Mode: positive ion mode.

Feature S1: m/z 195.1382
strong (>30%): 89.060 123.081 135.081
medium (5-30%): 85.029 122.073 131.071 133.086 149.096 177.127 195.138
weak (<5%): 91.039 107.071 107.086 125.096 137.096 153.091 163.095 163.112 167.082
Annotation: Likely formula C12H18O2 ([M+H]+, ion C12H19O2+). Estimated probability 0.71. RT 40 s.
Peaks:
  85.029 C4H5O2+ loss of C8H14
  107.086 C8H11+ loss of C4H8O2
  149.096 C10H13O+ loss of C2H6O
  153.091 C9H13O2+ loss of C3H6
  163.112 C11H15O+ loss of CH4O
  195.138 C12H19O2+ (precursor)

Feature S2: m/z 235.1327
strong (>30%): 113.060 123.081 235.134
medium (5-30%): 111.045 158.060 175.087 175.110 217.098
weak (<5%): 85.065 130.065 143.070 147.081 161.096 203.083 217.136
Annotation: Likely formula C14H18O3 ([M+H]+, ion C14H19O3+). Estimated probability 0.76. RT 148 s.
Peaks:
  85.065 C5H9O+ loss of C9H10O2
  111.045 C6H7O2+ loss of C8H12O
  113.060 C6H9O2+ loss of C8H10O
  143.070 C7H11O3+ loss of C7H8
  147.081 C10H11O+ loss of C4H8O2
  161.096 C11H13O+ loss of C3H6O2
  235.134 C14H19O3+ (precursor)

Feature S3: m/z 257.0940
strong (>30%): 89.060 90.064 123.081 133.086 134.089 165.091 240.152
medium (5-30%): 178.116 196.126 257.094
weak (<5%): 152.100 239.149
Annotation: Small ions: 89.060 C4H9O2+. RT 146 s.

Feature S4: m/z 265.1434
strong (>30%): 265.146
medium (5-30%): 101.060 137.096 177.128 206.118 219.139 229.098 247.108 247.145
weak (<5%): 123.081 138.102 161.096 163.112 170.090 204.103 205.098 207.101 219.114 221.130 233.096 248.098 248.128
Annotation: Ion formula probably C15H21O4+. RT 134 s.

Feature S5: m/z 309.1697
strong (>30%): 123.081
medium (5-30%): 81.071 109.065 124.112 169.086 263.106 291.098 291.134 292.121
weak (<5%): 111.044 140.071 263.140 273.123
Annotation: Ion formula probably C17H25O5+. This spectrum alone may not be enough to confirm it. Estimated probability 0.66. RT 124 s.
Peaks:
  81.071 C6H9+
  109.065 C7H9O+
  111.044 C6H7O2+ loss of C11H18O3
  169.086 C9H13O3+ loss of C8H12O2

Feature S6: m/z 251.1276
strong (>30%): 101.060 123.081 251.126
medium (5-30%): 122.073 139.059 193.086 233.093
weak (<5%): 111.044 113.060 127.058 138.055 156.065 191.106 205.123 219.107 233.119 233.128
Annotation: Candidate ion formulas, none certain: C14H19O4+ (58% of fragment height). The first would be C14H18O4 as [M+H]+. Under C14H19O4+: assigned ions: 233.119 C14H17O3+, 205.123 C13H17O2+, 193.086 C11H13O3+, 113.060 C6H9O2+, 111.044 C6H7O2+, 101.060 C5H9O2+. RT 62 s.

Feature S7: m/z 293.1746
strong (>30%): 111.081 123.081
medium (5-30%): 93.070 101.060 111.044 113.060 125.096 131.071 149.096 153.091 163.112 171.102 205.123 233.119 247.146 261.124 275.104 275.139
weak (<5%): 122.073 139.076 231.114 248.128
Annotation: Likely formula C17H24O4 ([M+H]+, ion C17H25O4+). Estimated probability 0.82. RT 185 s.
Peaks:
  93.070 C7H9+
  101.060 C5H9O2+ loss of C12H16O2
  111.044 C6H7O2+ loss of C11H18O2
  111.081 C7H11O+ loss of C10H14O3
  113.060 C6H9O2+ loss of C11H16O2
  131.071 C6H11O3+ loss of C11H14O
  139.076 C8H11O2+ loss of C9H14O2
  149.096 C10H13O+ loss of C7H12O3
  153.091 C9H13O2+ loss of C8H12O2
  163.112 C11H15O+ loss of C6H10O3
  171.102 C9H15O3+ loss of C8H10O
  205.123 C13H17O2+ loss of C4H8O2
  233.119 C14H17O3+ loss of C3H8O

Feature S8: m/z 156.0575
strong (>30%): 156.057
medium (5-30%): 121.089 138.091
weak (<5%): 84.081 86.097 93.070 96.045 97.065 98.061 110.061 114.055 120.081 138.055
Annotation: Losses from the precursor: HCl to 120.081. Small ions: 120.081 C8H10N+, 93.070 C7H9+. RT 133 s.

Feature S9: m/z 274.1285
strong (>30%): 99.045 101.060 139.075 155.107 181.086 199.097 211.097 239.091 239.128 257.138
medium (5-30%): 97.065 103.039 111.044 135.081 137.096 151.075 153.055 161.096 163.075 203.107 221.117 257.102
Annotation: Likely formula C12H16O6 ([M+NH4]+, ion C12H20NO6+). Estimated probability 0.86. RT 201 s.
Peaks:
  97.065 C6H9O+ loss of C6H11NO5
  99.045 C5H7O2+ loss of C7H13NO4
  101.060 C5H9O2+ loss of C7H11NO4
  103.039 C4H7O3+ loss of C8H13NO3
  111.044 C6H7O2+ loss of C6H13NO4
  139.075 C8H11O2+ loss of C4H9NO4
  151.075 C9H11O2+ loss of C3H9NO4
  153.055 C8H9O3+ loss of C4H11NO3
  155.107 C9H15O2+ loss of C3H5NO4
  161.096 C11H13O+ loss of CH7NO5
  163.075 C10H11O2+ loss of C2H9NO4
  181.086 C10H13O3+ loss of C2H7NO3
  199.097 C10H15O4+ loss of C2H5NO2
  211.097 C11H15O4+ loss of CH5NO2
  239.091 C12H15O5+ loss of H2O + NH3
  257.102 C12H17O6+ loss of NH3

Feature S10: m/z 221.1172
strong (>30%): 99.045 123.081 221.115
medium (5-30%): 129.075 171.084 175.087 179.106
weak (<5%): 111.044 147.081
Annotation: Candidate ion formulas, none certain: C13H17O3+ (55% of fragment height). Under C13H17O3+: assigned ions: 179.106 C11H15O2+, 147.081 C10H11O+, 111.044 C6H7O2+, 99.045 C5H7O2+. RT 74 s.

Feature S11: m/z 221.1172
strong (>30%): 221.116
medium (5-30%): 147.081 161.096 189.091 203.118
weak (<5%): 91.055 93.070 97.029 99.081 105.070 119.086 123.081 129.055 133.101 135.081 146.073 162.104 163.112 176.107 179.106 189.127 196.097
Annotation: Losses from the precursor: CH4O to 189.091, C2H4O2 to 161.096. Small ions: 163.112 C11H15O+, 161.096 C11H13O+, 147.081 C10H11O+, 129.055 C6H9O3+, 119.086 C9H11+, 105.070 C8H9+, 99.081 C6H11O+, 93.070 C7H9+, 91.055 C7H7+. RT 168 s.

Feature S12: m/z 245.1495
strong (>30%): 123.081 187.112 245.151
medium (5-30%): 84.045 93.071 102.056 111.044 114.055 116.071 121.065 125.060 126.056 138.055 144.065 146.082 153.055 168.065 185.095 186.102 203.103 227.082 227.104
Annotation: Ion formula probably C11H21N2O4+. Estimated probability 0.54. RT 57 s.
Peaks:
  84.045 C4H6NO+ loss of C7H15NO3
  93.071 C7H9+ loss of C4H12N2O4
  102.056 C4H8NO2+ loss of C7H13NO2
  111.044 C6H7O2+ loss of C5H14N2O2
  114.055 C5H8NO2+ loss of C6H13NO2
  116.071 C5H10NO2+ loss of C6H11NO2
  121.065 C8H9O+ loss of C3H12N2O3
  125.060 C7H9O2+ loss of C4H12N2O2
  126.056 C6H8NO2+ loss of C5H13NO2
  144.065 C6H10NO3+ loss of C5H11NO
  146.082 C6H12NO3+ loss of C5H9NO
  153.055 C8H9O3+ loss of C3H12N2O
  168.065 C8H10NO3+ loss of C3H11NO
  203.103 C8H15N2O4+ loss of C3H6
  245.151 C11H21N2O4+ (precursor)

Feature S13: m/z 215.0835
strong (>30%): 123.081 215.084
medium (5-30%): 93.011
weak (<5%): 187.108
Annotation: Candidate ion formulas, none certain: C11H16ClO2+ (67% of fragment height). RT 86 s.

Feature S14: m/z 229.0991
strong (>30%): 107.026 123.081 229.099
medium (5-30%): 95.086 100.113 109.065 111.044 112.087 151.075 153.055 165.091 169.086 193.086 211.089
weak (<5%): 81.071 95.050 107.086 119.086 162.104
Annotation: Small ions: 111.044 C6H7O2+, 109.065 C7H9O+, 100.113 C6H14N+, 95.086 C7H11+. Candidate ion formulas, none certain: C12H18ClO2+ (75% of fragment height). RT 174 s.

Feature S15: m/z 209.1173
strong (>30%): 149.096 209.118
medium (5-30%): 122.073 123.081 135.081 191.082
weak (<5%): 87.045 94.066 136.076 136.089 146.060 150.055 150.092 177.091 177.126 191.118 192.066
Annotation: Likely formula C12H16O3 ([M+H]+, ion C12H17O3+). Estimated probability 0.81. RT 90 s.
Peaks:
  87.045 C4H7O2+ loss of C8H10O
  122.073 C8H10O+•
  149.096 C10H13O+ loss of C2H4O2
  177.091 C11H13O2+ loss of CH4O
  209.118 C12H17O3+ (precursor)

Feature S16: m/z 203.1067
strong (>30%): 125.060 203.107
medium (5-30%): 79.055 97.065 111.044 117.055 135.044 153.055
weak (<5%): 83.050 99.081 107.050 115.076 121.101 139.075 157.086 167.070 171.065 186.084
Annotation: Likely formula C13H14O2 ([M+H]+, ion C13H15O2+). Estimated probability 0.75. RT 221 s.
Peaks:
  79.055 C6H7+ loss of C7H8O2
  83.050 C5H7O+ loss of C8H8O
  97.065 C6H9O+ loss of C7H6O
  99.081 C6H11O+ loss of C7H4O
  107.050 C7H7O+ loss of C6H8O
  111.044 C6H7O2+ loss of C7H8
  115.076 C6H11O2+ loss of C7H4
  125.060 C7H9O2+ loss of C6H6
  135.044 C8H7O2+ loss of C5H8
  139.075 C8H11O2+ loss of C5H4
  203.107 C13H15O2+ (precursor)

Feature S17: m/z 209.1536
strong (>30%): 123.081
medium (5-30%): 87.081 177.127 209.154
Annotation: Likely formula C13H20O2 ([M+H]+, ion C13H21O2+). Estimated probability 0.86. RT 178 s.
Candidates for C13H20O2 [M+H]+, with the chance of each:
  0.10 CC1(C)COC2(CC3C=CCC3C2)OC1
  0.05 5-(2,5-dimethylphenoxy)pentan-1-ol, Cc1ccc(C)c(OCCCCCO)c1
  0.03 3-(3,5-dimethylphenoxy)-2,2-dimethylpropan-1-ol, Cc1cc(C)cc(OCC(C)(C)CO)c1
  0.82 not listed
Peaks:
  87.081 C5H11O+ loss of C8H10O
  177.127 C12H17O+ loss of CH4O
  209.154 C13H21O2+ (precursor)

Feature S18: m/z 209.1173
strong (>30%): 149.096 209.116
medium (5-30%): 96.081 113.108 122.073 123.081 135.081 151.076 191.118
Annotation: Losses from the precursor: C2H4O2 to 149.096. Small ions: 149.096 C10H13O+, 113.108 C6H13N2+. RT 138 s.

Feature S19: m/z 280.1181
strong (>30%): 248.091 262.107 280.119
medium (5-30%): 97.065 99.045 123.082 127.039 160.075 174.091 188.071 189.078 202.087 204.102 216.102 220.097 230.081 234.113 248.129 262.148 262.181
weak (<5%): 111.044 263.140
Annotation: Composition C14H18NO5+; not identified further. RT 158 s.

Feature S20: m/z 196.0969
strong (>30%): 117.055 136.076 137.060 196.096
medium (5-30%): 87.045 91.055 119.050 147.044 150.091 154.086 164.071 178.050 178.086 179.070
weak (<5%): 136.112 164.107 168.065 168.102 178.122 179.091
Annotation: Likely formula C10H13NO3 ([M+H]+, ion C10H14NO3+). Estimated probability 0.78. RT 128 s.
Peaks:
  87.045 C4H7O2+ loss of C6H7NO
  91.055 C7H7+ loss of C3H7NO3
  117.055 C5H9O3+ loss of C5H5N
  119.050 C8H7O+ loss of C2H7NO2
  136.076 C8H10NO+ loss of C2H4O2
  137.060 C8H9O2+ loss of C2H5NO
  147.044 C9H7O2+ loss of CH7NO
  150.091 C9H12NO+ loss of CH2O2
  154.086 C8H12NO2+ loss of C2H2O
  164.071 C9H10NO2+ loss of CH4O
  168.065 C8H10NO3+ loss of C2H4
  168.102 C9H14NO2+ loss of CO
  178.086 C10H12NO2+ loss of H2O
  179.070 C10H11O3+ loss of NH3
  196.096 C10H14NO3+ (precursor)

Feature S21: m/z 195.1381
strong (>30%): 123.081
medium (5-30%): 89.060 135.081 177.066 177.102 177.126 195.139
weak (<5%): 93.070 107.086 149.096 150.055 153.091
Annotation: Likely formula C12H18O2 ([M+H]+, ion C12H19O2+). Estimated probability 0.76. RT 137 s.
Peaks:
  93.070 C7H9+ loss of C5H10O2
  107.086 C8H11+ loss of C4H8O2
  149.096 C10H13O+ loss of C2H6O
  153.091 C9H13O2+ loss of C3H6
  195.139 C12H19O2+ (precursor)

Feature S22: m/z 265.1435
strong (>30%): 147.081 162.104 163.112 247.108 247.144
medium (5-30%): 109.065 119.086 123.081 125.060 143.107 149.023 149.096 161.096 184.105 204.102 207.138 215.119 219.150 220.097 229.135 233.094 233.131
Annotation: Losses from the precursor: C6H10O4 to 119.086. Small ions: 163.112 C11H15O+, 149.096 C10H13O+, 149.023 C8H5O3+, 147.081 C10H11O+, 143.107 C8H15O2+, 125.060 C7H9O2+, 119.086 C9H11+, 109.065 C7H9O+. RT 189 s.

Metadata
Source given for the study: environmental samples
Acquired on: Q Exactive
Extract: solid-phase extraction, PPL cartridge
Setting: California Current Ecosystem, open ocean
Material: seawater dissolved organic matter
Title: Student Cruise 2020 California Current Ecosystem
